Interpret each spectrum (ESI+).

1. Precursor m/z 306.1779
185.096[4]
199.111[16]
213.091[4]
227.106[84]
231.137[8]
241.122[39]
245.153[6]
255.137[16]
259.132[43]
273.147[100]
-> Composition C18H25O4+; not identified further. The selected precursor is its M+1 isotope peak. (p = 0.91). Eluted at 22.8 min.

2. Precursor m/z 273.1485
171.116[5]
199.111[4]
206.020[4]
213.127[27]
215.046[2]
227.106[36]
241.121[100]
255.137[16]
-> Best ion formula, uncertain: C17H21O3+. (p = 0.75). Eluted at 23.1 min.
Peak formulas, by exact mass: 171.116 C13H15+; 199.111 C14H15O+ (loss of C3H6O2); 213.127 C15H17O+ (loss of C2H4O2); 227.106 C15H15O2+ (loss of C2H6O); 241.121 C16H17O2+ (loss of CH4O); 255.137 C17H19O2+ (loss of H2O)

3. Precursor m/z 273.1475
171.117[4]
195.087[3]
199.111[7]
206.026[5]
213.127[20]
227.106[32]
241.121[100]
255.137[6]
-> Best ion formula, uncertain: C17H21O3+. (p = 0.75). Eluted at 23.4 min.
Peak formulas, by exact mass: 171.117 C13H15+; 199.111 C14H15O+ (loss of C3H6O2); 213.127 C15H17O+ (loss of C2H4O2); 227.106 C15H15O2+ (loss of C2H6O); 241.121 C16H17O2+ (loss of CH4O); 255.137 C17H19O2+ (loss of H2O)

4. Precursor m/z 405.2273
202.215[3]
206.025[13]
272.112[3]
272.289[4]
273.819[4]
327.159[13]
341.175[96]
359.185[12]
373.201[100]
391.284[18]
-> Neutral losses: CH4O to 373.201, C2H6O to 359.185. Formula candidates: C23H33O6+ 0.33. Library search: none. Eluted at 24.1 min.

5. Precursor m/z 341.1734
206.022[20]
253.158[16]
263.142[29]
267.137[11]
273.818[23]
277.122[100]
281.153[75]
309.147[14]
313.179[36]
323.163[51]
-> Best ion formula, uncertain: C21H25O4+. (p = 0.61). Eluted at 24.3 min.
Peak formulas, by exact mass: 253.158 C18H21O+ (loss of C3H4O3); 263.142 C19H19O+ (loss of C2H6O3); 267.137 C18H19O2+ (loss of C3H6O2); 277.122 C19H17O2+ (loss of C2H8O2); 281.153 C19H21O2+ (loss of C2H4O2); 313.179 C20H25O3+ (loss of CO)

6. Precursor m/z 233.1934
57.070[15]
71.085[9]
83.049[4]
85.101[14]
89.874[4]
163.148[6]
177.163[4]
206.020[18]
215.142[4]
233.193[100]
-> Best ion formula, uncertain: C13H29OS+. The call may need more than this one scan. Eluted at 24.6 min.

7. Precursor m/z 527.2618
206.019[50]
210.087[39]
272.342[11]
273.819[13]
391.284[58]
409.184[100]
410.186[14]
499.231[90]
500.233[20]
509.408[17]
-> Best ion formula, uncertain: C28H40NaO8+. (p = 0.51). Eluted at 25.2 min.
Peak formulas, by exact mass: 206.019 C8H7NaO5+•; 391.284 C24H39O4+; 409.184 C19H30NaO8+; 499.231 C26H36NaO8+ (loss of C2H4)

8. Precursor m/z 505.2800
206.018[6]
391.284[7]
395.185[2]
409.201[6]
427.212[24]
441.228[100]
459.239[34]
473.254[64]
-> Ion C28H41O8+, likely [M+H]+ of C28H40O8; structure open. (p = 0.73). Eluted at 25.4 min.
Peak formulas, by exact mass: 391.284 C24H39O4+; 409.201 C25H29O5+ (loss of C3H12O3); 427.212 C25H31O6+ (loss of C3H10O2); 441.228 C26H33O6+ (loss of C2H8O2); 459.239 C26H35O7+ (loss of C2H6O); 473.254 C27H37O7+ (loss of CH4O)

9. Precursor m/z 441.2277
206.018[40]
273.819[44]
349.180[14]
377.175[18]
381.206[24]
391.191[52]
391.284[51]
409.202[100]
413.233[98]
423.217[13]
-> Neutral losses: H2O to 423.217, CO to 413.233, CH4O to 409.202, C2H4O2 to 381.206. Formula candidates: C26H33O6+ 0.91. Assuming C26H33O6+: assigned ions: 423.217 C26H31O5+, 413.233 C25H33O5+, 409.202 C25H29O5+, 391.191 C25H27O4+, 381.206 C24H29O4+, 377.175 C24H25O4+, 349.180 C23H25O3+. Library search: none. Eluted at 25.5 min.

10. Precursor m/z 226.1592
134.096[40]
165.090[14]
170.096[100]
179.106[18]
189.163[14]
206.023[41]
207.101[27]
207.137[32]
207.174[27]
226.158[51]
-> Composition C16H20N+; not identified further. Eluted at 26.1 min.

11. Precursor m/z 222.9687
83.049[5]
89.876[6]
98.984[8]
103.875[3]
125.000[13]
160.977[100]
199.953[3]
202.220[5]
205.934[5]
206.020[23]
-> Composition C4H10Cl2O4P+; not identified further. May be an in-source fragment. Eluted at 26.4 min.

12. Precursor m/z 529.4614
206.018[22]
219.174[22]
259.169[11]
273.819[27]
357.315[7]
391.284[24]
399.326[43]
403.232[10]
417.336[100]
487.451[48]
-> Neutral losses: C2H2O to 487.451. Formula candidates: C35H61O3+ 0.61. If right, neutral C35H60O3, [M+H]+. Assuming C35H61O3+: peaks explained: 487.451 C33H59O2+, 417.336 C27H45O3+, 399.326 C27H43O2+, 357.315 C25H41O+, 259.169 C17H23O2+, 219.174 C15H23O+. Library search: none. Eluted at 26.5 min.

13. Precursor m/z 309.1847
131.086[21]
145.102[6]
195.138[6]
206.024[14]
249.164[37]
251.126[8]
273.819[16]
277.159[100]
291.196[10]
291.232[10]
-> Best ion formula, uncertain: C21H25O2+. (p = 0.79). Eluted at 27.2 min.
Peak formulas, by exact mass: 131.086 C10H11+; 145.102 C11H13+; 195.138 C12H19O2+; 249.164 C19H21+ (loss of C2H4O2); 277.159 C20H21O+ (loss of CH4O)

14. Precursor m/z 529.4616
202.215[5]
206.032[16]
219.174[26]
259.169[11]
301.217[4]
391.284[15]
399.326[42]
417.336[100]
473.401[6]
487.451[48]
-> Neutral losses: C2H2O to 487.451. Formula candidates: C35H61O3+ 0.77. If right, neutral C35H60O3, [M+H]+. Assuming C35H61O3+: fragments: 487.451 C33H59O2+, 417.336 C27H45O3+, 399.326 C27H43O2+, 301.217 C20H29O2+, 259.169 C17H23O2+, 219.174 C15H23O+. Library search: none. Eluted at 27.5 min.

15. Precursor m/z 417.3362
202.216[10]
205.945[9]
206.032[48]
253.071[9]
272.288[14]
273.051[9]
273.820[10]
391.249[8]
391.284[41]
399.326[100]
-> Ion C27H45O3+, likely [M+H]+ of C27H44O3; structure open. Some main peaks are unassigned, so the spectrum may be mixed. Eluted at 27.5 min.

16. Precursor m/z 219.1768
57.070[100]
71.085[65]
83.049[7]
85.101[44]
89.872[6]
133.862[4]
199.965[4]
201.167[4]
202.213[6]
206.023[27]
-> Low-mass fragments fit 85.101 C6H13+, 71.085 C5H11+, 57.070 C4H9+. Formula: undetermined. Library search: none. Eluted at 27.9 min.

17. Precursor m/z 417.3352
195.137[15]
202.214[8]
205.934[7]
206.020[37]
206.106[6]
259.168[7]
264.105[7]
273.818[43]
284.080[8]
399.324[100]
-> Best ion formula, uncertain: C27H45O3+. A better scan would help confirm this. Eluted at 28.2 min.

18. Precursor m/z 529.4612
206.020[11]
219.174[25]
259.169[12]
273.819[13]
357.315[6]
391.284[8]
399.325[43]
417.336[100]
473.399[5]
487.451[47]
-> Neutral losses: C2H2O to 487.451. Formula candidates: C35H61O3+ 0.79. If right, neutral C35H60O3, [M+H]+. Assuming C35H61O3+: fragment formulas: 487.451 C33H59O2+, 473.399 C31H53O3+, 417.336 C27H45O3+, 399.325 C27H43O2+, 357.315 C25H41O+, 259.169 C17H23O2+, 219.174 C15H23O+. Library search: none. Eluted at 28.3 min.

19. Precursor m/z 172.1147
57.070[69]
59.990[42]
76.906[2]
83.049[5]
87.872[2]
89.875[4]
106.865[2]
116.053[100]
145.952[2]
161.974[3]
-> Neutral losses: C4H8 to 116.053. Low-mass fragments fit 57.070 C4H9+. Formula: undetermined. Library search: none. Eluted at 28.5 min.

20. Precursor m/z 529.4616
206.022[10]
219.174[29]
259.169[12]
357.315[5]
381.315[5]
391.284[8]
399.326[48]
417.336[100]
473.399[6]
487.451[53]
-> Neutral losses: C2H2O to 487.451. Formula candidates: C35H61O3+ 0.78. If right, neutral C35H60O3, [M+H]+. Assuming C35H61O3+: assigned ions: 487.451 C33H59O2+, 473.399 C31H53O3+, 417.336 C27H45O3+, 399.326 C27H43O2+, 357.315 C25H41O+, 259.169 C17H23O2+, 219.174 C15H23O+. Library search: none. Eluted at 28.9 min.

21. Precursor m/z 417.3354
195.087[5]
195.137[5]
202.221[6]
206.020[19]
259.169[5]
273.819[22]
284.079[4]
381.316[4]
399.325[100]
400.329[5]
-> Neutral losses: H2O to 399.325. Formula candidates: C27H45O3+ 0.76. Assuming C27H45O3+: main product ions: 399.325 C27H43O2+, 381.316 C27H41O+, 259.169 C17H23O2+, 195.137 C12H19O2+. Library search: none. Eluted at 29.3 min.

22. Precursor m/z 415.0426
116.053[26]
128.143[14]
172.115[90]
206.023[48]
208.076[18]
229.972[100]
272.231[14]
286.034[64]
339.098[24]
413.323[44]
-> Low-mass fragments fit 128.143 C8H18N+. Formula: undetermined. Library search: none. Eluted at 29.8 min.

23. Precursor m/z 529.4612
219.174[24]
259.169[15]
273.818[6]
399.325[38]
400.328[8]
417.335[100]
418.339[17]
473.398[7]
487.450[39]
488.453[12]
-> Neutral losses: C2H2O to 487.450. Formula candidates: C35H61O3+ 0.83. If right, neutral C35H60O3, [M+H]+. Assuming C35H61O3+: fragments: 487.450 C33H59O2+, 473.398 C31H53O3+, 417.335 C27H45O3+, 399.325 C27H43O2+, 259.169 C17H23O2+, 219.174 C15H23O+. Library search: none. Eluted at 30.7 min.

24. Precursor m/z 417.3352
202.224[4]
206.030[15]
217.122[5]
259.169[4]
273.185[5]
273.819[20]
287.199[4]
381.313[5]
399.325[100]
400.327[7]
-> Neutral losses: H2O to 399.325. Formula candidates: C27H45O3+ 0.48. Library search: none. Eluted at 30.7 min.

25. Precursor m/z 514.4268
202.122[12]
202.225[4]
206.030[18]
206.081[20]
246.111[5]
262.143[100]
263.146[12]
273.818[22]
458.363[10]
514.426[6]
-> Formula candidates: C33H56NO3+ 0.27. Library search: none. Eluted at 30.8 min.

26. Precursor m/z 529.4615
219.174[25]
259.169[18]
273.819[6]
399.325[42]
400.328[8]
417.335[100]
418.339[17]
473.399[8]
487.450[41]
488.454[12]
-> Neutral losses: C2H2O to 487.450. Formula candidates: C35H61O3+ 0.78. If right, neutral C35H60O3, [M+H]+. Assuming C35H61O3+: assigned ions: 487.450 C33H59O2+, 473.399 C31H53O3+, 417.335 C27H45O3+, 399.325 C27H43O2+, 259.169 C17H23O2+, 219.174 C15H23O+. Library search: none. Eluted at 31.2 min.

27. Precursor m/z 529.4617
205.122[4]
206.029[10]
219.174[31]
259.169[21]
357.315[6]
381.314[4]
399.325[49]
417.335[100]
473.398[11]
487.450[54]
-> Neutral losses: C2H2O to 487.450, C4H8 to 473.398. Formula candidates: C35H61O3+ 0.71. If right, neutral C35H60O3, [M+H]+. Assuming C35H61O3+: peaks explained: 487.450 C33H59O2+, 473.398 C31H53O3+, 417.335 C27H45O3+, 357.315 C25H41O+, 259.169 C17H23O2+, 219.174 C15H23O+. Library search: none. Eluted at 31.6 min.

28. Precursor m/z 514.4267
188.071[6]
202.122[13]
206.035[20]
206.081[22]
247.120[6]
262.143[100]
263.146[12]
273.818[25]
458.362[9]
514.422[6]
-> Formula candidates: C33H56NO3+ 0.29. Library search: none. Eluted at 31.6 min.

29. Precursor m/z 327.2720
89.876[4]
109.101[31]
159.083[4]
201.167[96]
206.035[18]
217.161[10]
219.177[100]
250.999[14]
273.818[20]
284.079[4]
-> Low-mass fragments fit 109.101 C8H13+. Formula candidates: C20H39OS+ 0.09. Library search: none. Eluted at 31.8 min.

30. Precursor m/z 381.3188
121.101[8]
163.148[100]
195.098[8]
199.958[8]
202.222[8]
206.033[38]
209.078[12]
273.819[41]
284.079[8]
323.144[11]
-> Low-mass fragments fit 163.148 C12H19+, 121.101 C9H13+. Formula: undetermined. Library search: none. Eluted at 35.3 min.

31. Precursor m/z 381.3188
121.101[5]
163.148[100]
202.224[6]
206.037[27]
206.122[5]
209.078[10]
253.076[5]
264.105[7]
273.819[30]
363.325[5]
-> Low-mass fragments fit 163.148 C12H19+, 121.101 C9H13+. Formula: undetermined. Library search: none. Eluted at 36.1 min.

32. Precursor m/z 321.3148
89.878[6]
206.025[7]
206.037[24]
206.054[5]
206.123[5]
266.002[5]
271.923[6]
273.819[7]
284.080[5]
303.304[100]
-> Best ion formula, uncertain: C22H41O+. This ion alone may not settle the call. (p = 0.82). Eluted at 37.1 min.
Peak formulas, by exact mass: 303.304 C22H39+ (loss of H2O)

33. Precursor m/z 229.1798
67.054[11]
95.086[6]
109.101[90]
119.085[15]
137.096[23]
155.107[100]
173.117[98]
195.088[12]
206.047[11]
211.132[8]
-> Ion C13H25O3+, likely [M+H]+ of C13H24O3; structure open. (p = 0.71). Eluted at 45.1 min.
Peak formulas, by exact mass: 67.054 C5H7+; 95.086 C7H11+; 109.101 C8H13+; 119.085 C9H11+; 155.107 C9H15O2+ (loss of C4H10O); 173.117 C9H17O3+ (loss of C4H8)

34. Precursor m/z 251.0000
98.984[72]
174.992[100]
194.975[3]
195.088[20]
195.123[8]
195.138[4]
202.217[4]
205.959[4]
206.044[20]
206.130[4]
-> Best ion formula, uncertain: C6H14Cl2O4P+. (p = 0.66). Eluted at 45.8 min.
Chance of each structure for C6H13Cl2O4P [M+H]+: Bis-(1-chloro-2-propyl) phosphate, CC(CCl)OP(=O)(O)OC(C)CCl 0.32; other 0.68

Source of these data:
Mass spectrometer: LTQ Orbitrap
Sample: run type: blank
Title: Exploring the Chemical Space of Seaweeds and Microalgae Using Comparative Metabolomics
